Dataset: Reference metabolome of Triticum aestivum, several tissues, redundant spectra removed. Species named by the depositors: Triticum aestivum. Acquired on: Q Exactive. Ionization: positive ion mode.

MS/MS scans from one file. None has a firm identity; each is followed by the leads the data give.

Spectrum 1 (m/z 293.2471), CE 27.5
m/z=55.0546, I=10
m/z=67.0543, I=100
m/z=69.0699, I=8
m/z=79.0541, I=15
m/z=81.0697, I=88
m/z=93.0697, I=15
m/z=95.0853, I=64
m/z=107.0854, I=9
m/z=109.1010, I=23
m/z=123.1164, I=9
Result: A weak lead: FA 18:3 methyl ester, C19H32O2, [M+H]+.
Peaks:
- 55.0546 = C4H7+
- 67.0543 = C5H7+
- 69.0699 = C5H9+
- 79.0541 = C6H7+
- 81.0697 = C6H9+
- 93.0697 = C7H9+
- 95.0853 = C7H11+
- 107.0854 = C8H11+
- 109.1010 = C8H13+
- 123.1164 = C9H15+

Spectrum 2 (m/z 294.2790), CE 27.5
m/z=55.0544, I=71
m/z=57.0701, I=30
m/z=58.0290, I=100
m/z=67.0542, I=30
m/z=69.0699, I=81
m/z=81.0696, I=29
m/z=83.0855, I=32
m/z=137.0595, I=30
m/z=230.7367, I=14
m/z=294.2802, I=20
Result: A weak lead: FA 18:2 amide of methylamine, C19H35NO, [M+H]+.
Peaks:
- 55.0544 = C4H7+
- 57.0701 = C4H9+
- 58.0290 = C2H4NO+
- 67.0542 = C5H7+
- 69.0699 = C5H9+
- 81.0696 = C6H9+
- 83.0855 = C6H11+
- 294.2802 = C19H36NO+ (precursor)

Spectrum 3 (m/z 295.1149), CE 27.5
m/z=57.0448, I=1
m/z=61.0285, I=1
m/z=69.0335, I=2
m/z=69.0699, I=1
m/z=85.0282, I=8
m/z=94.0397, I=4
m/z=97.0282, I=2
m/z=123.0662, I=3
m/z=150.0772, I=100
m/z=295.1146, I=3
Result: C11H15N6O4+; most likely C11H14N6O4 as [M+H]+. No structure assigned. Class: Purine nucleosides.
Possible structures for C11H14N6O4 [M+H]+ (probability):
- 0.27 CNc1ncnc2c1ncn2C1OC(C(N)=O)C(O)C1O
- 0.03 CNc1ncnc2c1ncn2C1OC(CN=O)C(O)C1O (in silico)
- 0.70 not listed
Peaks:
- 85.0282 = C4H5O2+
- 150.0772 = C6H8N5+
- 295.1146 = C11H15N6O4+ (precursor)

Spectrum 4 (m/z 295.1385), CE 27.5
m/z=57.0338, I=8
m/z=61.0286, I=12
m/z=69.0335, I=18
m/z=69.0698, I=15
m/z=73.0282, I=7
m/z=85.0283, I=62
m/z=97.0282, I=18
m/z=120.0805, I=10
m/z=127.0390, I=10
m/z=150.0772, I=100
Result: C12H23O8+; most likely C12H22O8 as [M+H]+. No structure assigned.
Peaks:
- 57.0338 = C3H5O+
- 61.0286 = C2H5O2+
- 69.0335 = C4H5O+
- 69.0698 = C5H9+
- 73.0282 = C3H5O2+
- 85.0283 = C4H5O2+
- 97.0282 = C5H5O2+
- 127.0390 = C6H7O3+

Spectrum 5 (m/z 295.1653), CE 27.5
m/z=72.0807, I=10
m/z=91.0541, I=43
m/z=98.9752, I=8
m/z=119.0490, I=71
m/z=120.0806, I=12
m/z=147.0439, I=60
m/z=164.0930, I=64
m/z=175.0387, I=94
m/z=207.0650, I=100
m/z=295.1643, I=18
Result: [M+H]+ of C15H22N2O4; best candidate, uncertain: Sinapoylputrescine, COc1cc(C=CC(=O)NCCCCN)cc(OC)c1O.
Possible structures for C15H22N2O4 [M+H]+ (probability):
- 0.59 Sinapoylputrescine, COc1cc(C=CC(=O)NCCCCN)cc(OC)c1O
- 0.41 not listed
Peaks:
- 72.0807 = C4H10N+
- 91.0541 = C7H7+
- 119.0490 = C8H7O+
- 120.0806 = C8H10N+
- 147.0439 = C9H7O2+
- 207.0650 = C11H11O4+ (C4H12N2 lost)
- 295.1643 = C15H23N2O4+ (precursor)

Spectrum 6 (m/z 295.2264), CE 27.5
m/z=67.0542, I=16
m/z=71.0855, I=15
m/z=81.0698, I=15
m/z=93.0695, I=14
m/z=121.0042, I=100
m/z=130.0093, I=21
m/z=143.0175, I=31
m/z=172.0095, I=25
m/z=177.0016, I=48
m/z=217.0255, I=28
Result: Ion formula probably C18H31O3+. Some main peaks are unassigned, so the spectrum may be mixed.

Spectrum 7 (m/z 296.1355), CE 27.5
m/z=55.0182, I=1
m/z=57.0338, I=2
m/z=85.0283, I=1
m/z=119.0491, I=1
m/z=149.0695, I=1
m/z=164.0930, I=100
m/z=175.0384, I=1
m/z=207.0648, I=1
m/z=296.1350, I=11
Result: [M+H]+ of C12H17N5O4; a weak lead is n6-ethyladenosine, CCNc1ncnc2c1ncn2C1OC(CO)C(O)C1O or something close to it.
Possible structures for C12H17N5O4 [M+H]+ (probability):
- 0.30 N6,N6-Dimethyladenosine, CN(C)c1ncnc2c1ncn2C1OC(CO)C(O)C1O
- 0.03 n6-ethyladenosine, CCNc1ncnc2c1ncn2C1OC(CO)C(O)C1O
- 0.67 not listed
Peaks:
- 164.0930 = C7H10N5+
- 296.1350 = C12H18N5O4+ (precursor)

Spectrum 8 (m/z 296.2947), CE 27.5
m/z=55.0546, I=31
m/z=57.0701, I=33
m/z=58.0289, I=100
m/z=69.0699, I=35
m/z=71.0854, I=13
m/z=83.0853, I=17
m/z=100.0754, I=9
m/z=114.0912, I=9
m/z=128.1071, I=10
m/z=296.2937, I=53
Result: A weak lead: FA 18:1 amide of methylamine, C19H37NO, [M+H]+.
Peaks:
- 55.0546 = C4H7+
- 57.0701 = C4H9+
- 58.0289 = C2H4NO+
- 69.0699 = C5H9+
- 71.0854 = C5H11+
- 83.0853 = C6H11+
- 100.0754 = C5H10NO+
- 114.0912 = C6H12NO+
- 128.1071 = C7H14NO+
- 296.2937 = C19H38NO+ (precursor)

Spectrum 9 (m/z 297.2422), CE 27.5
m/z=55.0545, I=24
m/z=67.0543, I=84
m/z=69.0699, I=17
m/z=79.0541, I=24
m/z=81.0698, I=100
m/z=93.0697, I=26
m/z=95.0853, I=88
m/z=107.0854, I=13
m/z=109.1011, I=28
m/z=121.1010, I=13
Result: A weak lead: FA 18:1;O2, C18H34O4, [M+H-H2O]+.
Peaks:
- 55.0545 = C4H7+
- 67.0543 = C5H7+
- 69.0699 = C5H9+
- 79.0541 = C6H7+
- 81.0698 = C6H9+
- 93.0697 = C7H9+
- 95.0853 = C7H11+
- 107.0854 = C8H11+
- 109.1011 = C8H13+
- 121.1010 = C9H13+

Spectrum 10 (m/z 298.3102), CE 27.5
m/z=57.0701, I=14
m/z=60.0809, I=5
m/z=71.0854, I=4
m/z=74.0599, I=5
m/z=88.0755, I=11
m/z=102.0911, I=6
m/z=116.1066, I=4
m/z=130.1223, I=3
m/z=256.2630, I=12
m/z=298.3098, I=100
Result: [M+H]+ of C19H39NO; a weak lead is N-octylundecanamide, CCCCCCCCCCC(=O)NCCCCCCCC or something close to it. Class: Fatty Acyls.
Possible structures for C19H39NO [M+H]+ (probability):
- 0.30 Hexadecanoic acid propylamide, CCCCCCCCCCCCCCCC(=O)NCCC
- 0.05 N-octylundecanamide, CCCCCCCCCCC(=O)NCCCCCCCC
- 0.04 nonadecanamide, CCCCCCCCCCCCCCCCCCC(N)=O
- 0.61 not listed
Peaks:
- 57.0701 = C4H9+
- 60.0809 = C3H10N+
- 71.0854 = C5H11+
- 74.0599 = C3H8NO+
- 88.0755 = C4H10NO+
- 102.0911 = C5H12NO+
- 116.1066 = C6H14NO+
- 130.1223 = C7H16NO+
- 256.2630 = C16H34NO+ (C3H6 lost)
- 298.3098 = C19H40NO+ (precursor)

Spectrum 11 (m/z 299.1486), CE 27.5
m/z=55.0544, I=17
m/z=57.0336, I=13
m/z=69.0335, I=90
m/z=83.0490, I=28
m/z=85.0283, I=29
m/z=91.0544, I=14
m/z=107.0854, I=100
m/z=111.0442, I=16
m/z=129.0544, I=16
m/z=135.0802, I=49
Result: C15H23O6+; most likely C15H22O6 as [M+H]+. No structure assigned.
Peaks:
- 55.0544 = C4H7+
- 57.0336 = C3H5O+
- 69.0335 = C4H5O+
- 83.0490 = C5H7O+
- 85.0283 = C4H5O2+
- 91.0544 = C7H7+
- 107.0854 = C8H11+
- 111.0442 = C6H7O2+
- 129.0544 = C6H9O3+
- 135.0802 = C9H11O+

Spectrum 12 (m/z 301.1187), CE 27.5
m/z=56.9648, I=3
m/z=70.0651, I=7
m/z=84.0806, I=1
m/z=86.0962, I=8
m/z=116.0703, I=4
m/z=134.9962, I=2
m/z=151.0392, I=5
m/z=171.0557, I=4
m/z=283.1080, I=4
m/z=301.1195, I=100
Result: Losses from the precursor: H2O to 283.1080. Fragments with one fitting formula: 116.0703 C5H10NO2+, 86.0962 C5H12N+, 84.0806 C5H10N+, 70.0651 C4H8N+. Ranked ion formulas (unconfirmed): C16H17N2O4+ (score 0.45, explains 55%).

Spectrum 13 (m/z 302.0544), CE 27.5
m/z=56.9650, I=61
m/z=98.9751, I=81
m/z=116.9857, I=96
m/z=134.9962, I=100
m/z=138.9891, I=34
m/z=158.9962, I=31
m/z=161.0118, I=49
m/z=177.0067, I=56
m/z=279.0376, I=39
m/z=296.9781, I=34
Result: Losses from the precursor: C8H13NO5 to 98.9751.

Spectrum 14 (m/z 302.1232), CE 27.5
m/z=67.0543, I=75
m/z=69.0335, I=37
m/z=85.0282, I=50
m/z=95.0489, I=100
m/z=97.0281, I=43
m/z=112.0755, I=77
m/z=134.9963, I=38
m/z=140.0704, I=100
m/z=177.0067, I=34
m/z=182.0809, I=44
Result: C13H20NO7+; most likely C13H19NO7 as [M+H]+. No structure assigned.
Possible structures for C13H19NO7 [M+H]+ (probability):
- 0.39 CCC1=C(C)C(=O)N(C2OC(CO)C(O)C(O)C2O)C1=O
- 0.61 not listed
Peaks:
- 67.0543 = C5H7+
- 69.0335 = C4H5O+
- 85.0282 = C4H5O2+
- 95.0489 = C6H7O+
- 97.0281 = C5H5O2+
- 112.0755 = C6H10NO+
- 140.0704 = C7H10NO2+
- 182.0809 = C9H12NO3+

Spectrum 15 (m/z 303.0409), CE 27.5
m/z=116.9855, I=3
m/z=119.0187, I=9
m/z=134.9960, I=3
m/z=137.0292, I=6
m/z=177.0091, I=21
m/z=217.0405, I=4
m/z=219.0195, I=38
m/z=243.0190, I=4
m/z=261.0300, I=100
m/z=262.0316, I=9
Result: Losses from the precursor: C2H2O to 261.0300. Ranked ion formulas (unconfirmed): C12H12N2NaO4S+ (score 0.16, explains 64%).

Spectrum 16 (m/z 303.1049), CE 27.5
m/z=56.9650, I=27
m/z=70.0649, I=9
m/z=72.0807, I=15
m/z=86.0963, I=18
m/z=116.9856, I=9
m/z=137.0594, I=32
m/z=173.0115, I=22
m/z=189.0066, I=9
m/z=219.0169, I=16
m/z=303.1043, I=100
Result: Fragments with one fitting formula: 86.0963 C5H12N+, 72.0807 C4H10N+, 70.0649 C4H8N+.

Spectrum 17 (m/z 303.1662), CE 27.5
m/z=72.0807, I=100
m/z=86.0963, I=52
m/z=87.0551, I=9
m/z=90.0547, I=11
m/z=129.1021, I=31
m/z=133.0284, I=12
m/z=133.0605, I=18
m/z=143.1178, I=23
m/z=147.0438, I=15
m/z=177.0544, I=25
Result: Ion formula probably C12H23N4O5+. The call may need more than this one scan.
Possible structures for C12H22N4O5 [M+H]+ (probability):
- 0.21 Gly-Val-Gln, CC(C)C(NC(=O)CN)C(=O)NC(CCC(N)=O)C(=O)O
- 0.03 Val-Gly-Gln, CC(C)C(N)C(=O)NCC(=O)NC(CCC(N)=O)C(=O)O
- 0.76 not listed
Peaks:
- 72.0807 = C4H10N+
- 86.0963 = C5H12N+
- 87.0551 = C3H7N2O+
- 90.0547 = C3H8NO2+
- 129.1021 = C6H13N2O+
- 133.0284 = C8H5O2+
- 133.0605 = C4H9N2O3+
- 143.1178 = C7H15N2O+
- 147.0438 = C9H7O2+
- 177.0544 = C10H9O3+

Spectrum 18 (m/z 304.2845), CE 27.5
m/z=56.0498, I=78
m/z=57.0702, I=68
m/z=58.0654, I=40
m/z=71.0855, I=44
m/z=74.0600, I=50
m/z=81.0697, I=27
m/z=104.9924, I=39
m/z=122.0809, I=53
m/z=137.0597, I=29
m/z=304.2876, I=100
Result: Ranked ion formulas (unconfirmed): C17H38NO3+ (score 0.84, explains 94%). If C17H38NO3+: assigned ions: 122.0809 C4H12NO3+, 81.0697 C6H9+, 74.0600 C3H8NO+, 71.0855 C5H11+, 58.0654 C3H8N+, 57.0702 C4H9+, 56.0498 C3H6N+.

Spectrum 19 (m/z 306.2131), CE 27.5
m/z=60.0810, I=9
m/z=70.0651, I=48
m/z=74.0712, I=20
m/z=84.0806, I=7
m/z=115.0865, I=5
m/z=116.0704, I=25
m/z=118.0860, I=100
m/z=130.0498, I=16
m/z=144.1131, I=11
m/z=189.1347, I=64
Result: Fragments with one fitting formula: 144.1131 C6H14N3O+, 118.0860 C5H12NO2+, 116.0704 C5H10NO2+, 84.0806 C5H10N+, 74.0712 C2H8N3+, 70.0651 C4H8N+, 60.0810 C3H10N+. Ranked ion formulas (unconfirmed): C12H28N5O4+ (score 0.19, explains 100%).

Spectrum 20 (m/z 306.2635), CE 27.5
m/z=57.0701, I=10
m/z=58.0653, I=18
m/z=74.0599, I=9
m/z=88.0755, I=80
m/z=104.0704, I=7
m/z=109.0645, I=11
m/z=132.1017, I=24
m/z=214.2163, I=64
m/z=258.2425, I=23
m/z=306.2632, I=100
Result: Ion formula probably C16H36NO4+.
Possible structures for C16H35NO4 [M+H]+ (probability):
- 0.09 3-[decyl(2,3-dihydroxypropyl)amino]propane-1,2-diol, CCCCCCCCCCN(CC(O)CO)CC(O)CO
- 0.06 CCCCCCCCCC[N+]([O-])(CCO)CCOCCO (in silico)
- 0.85 not listed
Peaks:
- 57.0701 = C4H9+
- 58.0653 = C3H8N+
- 74.0599 = C3H8NO+
- 88.0755 = C4H10NO+
- 104.0704 = C4H10NO2+
- 109.0645 = C7H9O+
- 132.1017 = C6H14NO2+
- 214.2163 = C13H28NO+ (C3H8O3 lost)
- 258.2425 = C15H32NO2+ (CH4O2 lost)
- 306.2632 = C16H36NO4+ (precursor)

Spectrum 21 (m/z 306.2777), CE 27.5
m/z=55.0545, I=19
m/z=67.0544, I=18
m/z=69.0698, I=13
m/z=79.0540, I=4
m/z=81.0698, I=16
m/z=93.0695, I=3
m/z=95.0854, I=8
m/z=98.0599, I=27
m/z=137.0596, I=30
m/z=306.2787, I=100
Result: The ion is C20H36NO+.
Possible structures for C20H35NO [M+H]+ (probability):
- 0.49 2-[(8Z,11Z)-heptadeca-8,11-dienyl]-4,5-dihydro-1,3-oxazole, CCCCCC=CCC=CCCCCCCCC1=NCCO1
- 0.51 not listed
Peaks:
- 55.0545 = C4H7+
- 67.0544 = C5H7+
- 69.0698 = C5H9+
- 79.0540 = C6H7+
- 81.0698 = C6H9+
- 93.0695 = C7H9+
- 95.0854 = C7H11+
- 98.0599 = C5H8NO+
- 306.2787 = C20H36NO+ (precursor)

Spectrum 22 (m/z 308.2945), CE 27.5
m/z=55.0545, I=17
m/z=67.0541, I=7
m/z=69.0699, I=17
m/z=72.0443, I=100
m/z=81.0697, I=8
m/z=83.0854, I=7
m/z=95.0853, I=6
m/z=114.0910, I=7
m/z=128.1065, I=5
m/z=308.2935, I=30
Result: A weak lead: FA 18:2 amide of dimethylamine, C20H37NO, [M+H]+.
Peaks:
- 55.0545 = C4H7+
- 67.0541 = C5H7+
- 69.0699 = C5H9+
- 72.0443 = C3H6NO+
- 81.0697 = C6H9+
- 83.0854 = C6H11+
- 95.0853 = C7H11+
- 114.0910 = C6H12NO+
- 128.1065 = C7H14NO+
- 308.2935 = C20H38NO+ (precursor)

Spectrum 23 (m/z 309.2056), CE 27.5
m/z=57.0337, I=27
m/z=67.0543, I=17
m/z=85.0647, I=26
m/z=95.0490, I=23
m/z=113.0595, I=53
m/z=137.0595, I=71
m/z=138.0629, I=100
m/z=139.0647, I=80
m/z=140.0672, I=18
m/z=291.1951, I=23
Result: Losses from the precursor: H2O to 291.1951. Fragments with one fitting formula: 113.0595 C6H9O2+, 95.0490 C6H7O+, 85.0647 C5H9O+, 67.0543 C5H7+, 57.0337 C3H5O+.

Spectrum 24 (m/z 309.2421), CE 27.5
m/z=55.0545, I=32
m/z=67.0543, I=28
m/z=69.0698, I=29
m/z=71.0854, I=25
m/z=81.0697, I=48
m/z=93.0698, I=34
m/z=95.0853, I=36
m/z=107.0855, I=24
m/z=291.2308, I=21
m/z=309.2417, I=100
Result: A weak lead: MG 16:2, C19H34O4, [M+H-H2O]+.
Peaks:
- 55.0545 = C4H7+
- 67.0543 = C5H7+
- 69.0698 = C5H9+
- 71.0854 = C5H11+
- 81.0697 = C6H9+
- 93.0698 = C7H9+
- 95.0853 = C7H11+
- 107.0855 = C8H11+
- 291.2308 = C19H31O2+ (H2O lost)
- 309.2417 = C19H33O3+ (precursor)

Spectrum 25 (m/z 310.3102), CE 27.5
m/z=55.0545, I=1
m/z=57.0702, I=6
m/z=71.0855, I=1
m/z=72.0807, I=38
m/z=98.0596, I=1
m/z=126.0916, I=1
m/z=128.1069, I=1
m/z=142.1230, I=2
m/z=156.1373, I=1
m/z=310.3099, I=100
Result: Likely 1-Hexadecanoylpyrrolidine, CCCCCCCCCCCCCCCC(=O)N1CCCC1 or a close isomer (C20H39NO, [M+H]+). Class: Pyrrolidines.
Possible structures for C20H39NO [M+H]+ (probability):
- 0.74 1-Hexadecanoylpyrrolidine, CCCCCCCCCCCCCCCC(=O)N1CCCC1
- 0.26 not listed
Peaks:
- 57.0702 = C4H9+
- 72.0807 = C4H10N+
- 142.1230 = C8H16NO+
- 310.3099 = C20H40NO+ (precursor)

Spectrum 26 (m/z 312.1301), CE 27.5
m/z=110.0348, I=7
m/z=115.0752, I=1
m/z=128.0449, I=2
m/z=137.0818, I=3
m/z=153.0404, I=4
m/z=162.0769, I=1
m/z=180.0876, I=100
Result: Likely N2,N2-Dimethylguanosine, CN(C)c1nc2c(ncn2C2OC(CO)C(O)C2O)c(=O)[nH]1 (C12H17N5O5, [M+H]+). Class: Purine nucleosides.
Possible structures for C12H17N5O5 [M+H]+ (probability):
- 0.87 N2,N2-Dimethylguanosine, CN(C)c1nc2c(ncn2C2OC(CO)C(O)C2O)c(=O)[nH]1
- 0.13 not listed
Peaks:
- 110.0348 = C4H4N3O+
- 180.0876 = C7H10N5O+ (piece *n1cnc2c(=O)[nH]c(N(C)C)nc21)

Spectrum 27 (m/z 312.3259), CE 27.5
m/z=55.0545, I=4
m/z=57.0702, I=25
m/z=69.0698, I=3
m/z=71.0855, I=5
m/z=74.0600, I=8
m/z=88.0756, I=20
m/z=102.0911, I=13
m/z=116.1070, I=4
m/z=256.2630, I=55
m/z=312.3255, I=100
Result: [M+H]+ of C20H41NO; a weak lead is N-(4-methylpentyl)tetradecanamide, CCCCCCCCCCCCCC(=O)NCCCC(C)C or something close to it. Class: Fatty Acyls.
Peaks:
- 55.0545 = C4H7+
- 57.0702 = C4H9+
- 69.0698 = C5H9+
- 71.0855 = C5H11+
- 74.0600 = C3H8NO+
- 88.0756 = C4H10NO+
- 102.0911 = C5H12NO+
- 116.1070 = C6H14NO+
- 256.2630 = C16H34NO+ (C4H8 lost)
- 312.3255 = C20H42NO+ (precursor)

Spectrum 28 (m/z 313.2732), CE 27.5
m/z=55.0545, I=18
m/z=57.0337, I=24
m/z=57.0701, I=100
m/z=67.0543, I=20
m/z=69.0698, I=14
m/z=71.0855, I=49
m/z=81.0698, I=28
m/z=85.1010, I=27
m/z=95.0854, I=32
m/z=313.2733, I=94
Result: Likely the lipid MG 16:0 (C19H38O4, [M+H-H2O]+).
Peaks:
- 55.0545 = C4H7+
- 57.0337 = C3H5O+
- 57.0701 = C4H9+
- 67.0543 = C5H7+
- 69.0698 = C5H9+
- 71.0855 = C5H11+
- 81.0698 = C6H9+
- 85.1010 = C6H13+
- 95.0854 = C7H11+
- 313.2733 = C19H37O3+ (precursor)

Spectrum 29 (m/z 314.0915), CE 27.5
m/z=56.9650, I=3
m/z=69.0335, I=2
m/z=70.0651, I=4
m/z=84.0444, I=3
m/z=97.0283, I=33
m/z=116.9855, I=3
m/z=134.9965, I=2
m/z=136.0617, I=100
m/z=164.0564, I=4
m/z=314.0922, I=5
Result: Likely 5'-Deoxy-5'-(methylsulfinyl)adenosine, C[S+]([O-])CC1OC(n2cnc3c(N)ncnc32)C(O)C1O (C11H15N5O4S, [M+H]+). Class: 5'-deoxyribonucleosides.
Possible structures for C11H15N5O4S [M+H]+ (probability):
- 0.71 5'-Deoxy-5'-(methylsulfinyl)adenosine, C[S+]([O-])CC1OC(n2cnc3c(N)ncnc32)C(O)C1O
- 0.29 not listed
Peaks:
- 70.0651 = C4H8N+
- 97.0283 = C5H5O2+
- 136.0617 = C5H6N5+ protonated adenine
- 314.0922 = C11H16N5O4S+ (precursor)

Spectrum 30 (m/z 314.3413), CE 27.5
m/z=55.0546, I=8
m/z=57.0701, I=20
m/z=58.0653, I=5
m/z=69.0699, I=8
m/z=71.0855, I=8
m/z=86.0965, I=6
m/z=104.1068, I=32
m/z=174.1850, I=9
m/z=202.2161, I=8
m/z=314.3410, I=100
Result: Ion formula probably C20H44NO+.
Peaks:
- 55.0546 = C4H7+
- 57.0701 = C4H9+
- 58.0653 = C3H8N+
- 69.0699 = C5H9+
- 71.0855 = C5H11+
- 86.0965 = C5H12N+
- 104.1068 = C5H14NO+
- 174.1850 = C10H24NO+
- 202.2161 = C12H28NO+
- 314.3410 = C20H44NO+ (precursor)

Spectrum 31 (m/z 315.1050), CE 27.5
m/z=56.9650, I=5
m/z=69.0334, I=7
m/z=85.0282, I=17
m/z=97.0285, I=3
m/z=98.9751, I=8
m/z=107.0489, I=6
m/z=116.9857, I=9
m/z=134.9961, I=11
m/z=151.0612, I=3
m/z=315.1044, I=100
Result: Fragments with one fitting formula: 151.0612 C6H7N4O+, 107.0489 C7H7O+, 97.0285 C5H5O2+, 85.0282 C4H5O2+, 69.0334 C4H5O+.

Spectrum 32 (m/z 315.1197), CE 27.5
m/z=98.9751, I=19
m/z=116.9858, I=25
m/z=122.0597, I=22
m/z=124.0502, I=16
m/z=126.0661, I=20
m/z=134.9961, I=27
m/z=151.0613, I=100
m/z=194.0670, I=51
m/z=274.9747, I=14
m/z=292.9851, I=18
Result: Ion formula probably C14H15N6O3+.
Possible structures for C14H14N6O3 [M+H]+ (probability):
- 0.15 Cn1c(NN=Cc2cccc(O)c2)nc2c1c(=O)[nH]c(=O)n2C
- 0.05 Cc1ccc(O)c(N=Nc2nc3c([nH]2)c(=O)n(C)c(=O)n3C)c1
- 0.80 not listed
Peaks:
- 122.0597 = C7H8NO+
- 124.0502 = C5H6N3O+
- 126.0661 = C5H8N3O+
- 151.0613 = C6H7N4O+
- 194.0670 = C7H8N5O2+

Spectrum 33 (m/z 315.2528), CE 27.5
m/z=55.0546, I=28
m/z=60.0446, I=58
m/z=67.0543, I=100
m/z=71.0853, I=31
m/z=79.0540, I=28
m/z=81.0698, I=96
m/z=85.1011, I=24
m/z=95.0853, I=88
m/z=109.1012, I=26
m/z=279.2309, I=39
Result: A weak lead: FA 18:1;O2, C18H34O4, [M+H]+.
Peaks:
- 55.0546 = C4H7+
- 67.0543 = C5H7+
- 71.0853 = C5H11+
- 79.0540 = C6H7+
- 81.0698 = C6H9+
- 85.1011 = C6H13+
- 95.0853 = C7H11+
- 109.1012 = C8H13+
- 279.2309 = C18H31O2+ (2 H2O lost)

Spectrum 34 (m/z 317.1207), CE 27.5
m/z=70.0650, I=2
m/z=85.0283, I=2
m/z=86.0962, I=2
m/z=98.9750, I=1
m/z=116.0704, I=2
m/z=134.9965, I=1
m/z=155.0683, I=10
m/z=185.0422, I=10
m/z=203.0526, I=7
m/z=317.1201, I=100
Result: Losses from the precursor: C6H10O5 to 155.0683. Fragments with one fitting formula: 116.0704 C5H10NO2+, 86.0962 C5H12N+, 85.0283 C4H5O2+, 70.0650 C4H8N+.
